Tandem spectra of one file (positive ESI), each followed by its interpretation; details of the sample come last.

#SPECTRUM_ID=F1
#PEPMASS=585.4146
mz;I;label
76.039;16.6;
95.086;18.9;C7H11+
107.085;13.4;C8H11+
127.038;14.7;C6H7O3+
135.117;18.4;C10H15+
139.110;15.8;
145.050;38.5;C6H9O4+
145.086;100.0;C7H13O3+
155.010;17.4;
175.148;14.5;C13H19+
187.146;15.9;
203.180;26.4;C15H23+
205.159;20.3;C14H21O+
217.195;52.2;C16H25+
223.169;14.2;C14H23O2+
326.270;42.7;
344.280;19.3;
423.363;89.7;C30H47O+
441.371;47.0;
441.378;20.0;
550.358;41.7;
568.494;17.3;
//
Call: Ion formula probably C36H57O6+. Confidence 0.89.

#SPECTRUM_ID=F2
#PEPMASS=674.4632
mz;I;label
83.050;8.4;C5H7O+
149.061;6.6;
149.132;5.1;C11H17+
163.111;10.3;C11H15O+
219.174;10.7;C15H23O+
267.123;99.8;C14H19O5+
323.185;81.8;C18H27O5+
379.249;7.8;C22H35O5+
414.306;4.9;
415.175;15.5;
433.186;23.3;C23H29O8+
471.238;29.8;
489.250;61.2;C27H37O8+
527.300;75.3;
545.311;100.0;C31H45O8+
583.367;13.9;
601.374;28.0;C35H53O8+ loss of C4H11N
639.419;7.1;
639.433;4.5;
657.426;7.8;
657.447;7.0;
674.464;76.1;precursor
//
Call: [M+NH4]+ of C39H60O8, probably CC(C)(C)c1cc(CCC(=O)OCC(CO)(CO)COC(=O)CCc2cc(C(C)(C)C)c(O)c(C(C)(C)C)c2)cc(C(C)(C)C)c1O. Confidence 0.70.
Candidates for C39H60O8 [M+NH4]+, with the chance of each: CC(C)(C)c1cc(CCC(=O)OCC(CO)(CO)COC(=O)CCc2cc(C(C)(C)C)c(O)c(C(C)(C)C)c2)cc(C(C)(C)C)c1O, p=70%; other, p=30%

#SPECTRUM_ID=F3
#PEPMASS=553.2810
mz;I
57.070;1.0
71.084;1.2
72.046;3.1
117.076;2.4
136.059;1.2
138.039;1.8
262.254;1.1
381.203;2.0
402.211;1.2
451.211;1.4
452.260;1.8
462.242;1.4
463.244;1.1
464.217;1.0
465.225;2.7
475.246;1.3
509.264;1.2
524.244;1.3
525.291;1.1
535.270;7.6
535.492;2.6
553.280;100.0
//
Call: Neutral losses: H2O to 535.270. Fragments with one fitting formula: 57.070 C4H9+. No formula scored well. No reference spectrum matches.

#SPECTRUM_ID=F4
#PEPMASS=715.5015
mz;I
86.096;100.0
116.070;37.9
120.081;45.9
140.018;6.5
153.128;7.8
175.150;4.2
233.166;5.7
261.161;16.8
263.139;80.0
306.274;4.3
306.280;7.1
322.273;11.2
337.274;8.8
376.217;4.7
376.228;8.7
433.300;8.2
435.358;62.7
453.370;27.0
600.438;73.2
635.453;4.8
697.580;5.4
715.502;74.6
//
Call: Fragments with one fitting formula: 120.081 C8H10N+, 116.070 C5H10NO2+, 86.096 C5H12N+. Commonly read as 120.081 (phenylalanine immonium), 86.096 (leucine or isoleucine immonium), though other structures fit. No formula scored well. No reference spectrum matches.

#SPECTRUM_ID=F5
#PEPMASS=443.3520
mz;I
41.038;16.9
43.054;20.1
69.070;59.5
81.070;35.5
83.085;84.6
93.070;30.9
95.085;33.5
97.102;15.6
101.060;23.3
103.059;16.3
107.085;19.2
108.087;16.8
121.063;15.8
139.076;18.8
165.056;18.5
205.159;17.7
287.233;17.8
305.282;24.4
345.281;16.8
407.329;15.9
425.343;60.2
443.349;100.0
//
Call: Neutral losses: H2O to 425.343. Fragments with one fitting formula: 101.060 C5H9O2+, 97.102 C7H13+, 95.085 C7H11+, 93.070 C7H9+, 81.070 C6H9+, 69.070 C5H9+, 43.054 C3H7+, 41.038 C3H5+. No formula scored well. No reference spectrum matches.

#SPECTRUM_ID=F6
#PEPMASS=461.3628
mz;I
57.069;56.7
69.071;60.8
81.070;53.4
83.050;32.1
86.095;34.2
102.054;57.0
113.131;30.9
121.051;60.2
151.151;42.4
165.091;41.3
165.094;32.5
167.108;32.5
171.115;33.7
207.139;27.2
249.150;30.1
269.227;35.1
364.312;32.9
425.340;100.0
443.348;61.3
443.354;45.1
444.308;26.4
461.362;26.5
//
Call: Fragments with one fitting formula: 121.051 C5H5N4+, 81.070 C6H9+. No formula scored well. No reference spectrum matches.

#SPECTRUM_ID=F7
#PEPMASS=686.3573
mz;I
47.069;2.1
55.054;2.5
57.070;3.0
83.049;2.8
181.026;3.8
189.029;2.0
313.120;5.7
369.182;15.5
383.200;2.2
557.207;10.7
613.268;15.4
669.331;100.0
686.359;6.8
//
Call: Neutral losses: NH3 to 669.331. No formula scored well. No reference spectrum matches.

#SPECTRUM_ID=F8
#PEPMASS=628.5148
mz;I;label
43.055;21.8;C3H7+
45.033;16.5;C2H5O+
67.055;19.1;C5H7+
69.069;20.6;C5H9+
81.070;26.3;C6H9+
89.060;13.1;
97.101;15.6;C7H13+
123.117;12.8;C9H15+
145.100;18.7;C11H13+
171.119;14.0;
227.176;12.6;
261.222;30.5;C18H29O+
279.231;100.0;
297.240;27.2;
297.246;25.4;C21H31N+•
539.447;13.3;C36H59O3+ loss of H11NO4
557.455;42.5;C36H61O4+ loss of H9NO3
575.467;79.2;C36H63O5+ loss of 2 H2O + NH3
593.477;62.5;C36H65O6+ loss of H2O + NH3
611.491;56.0;
628.510;30.0;precursor
628.523;14.1;precursor
//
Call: Ion formula probably C36H70NO7+. Confidence 0.79.
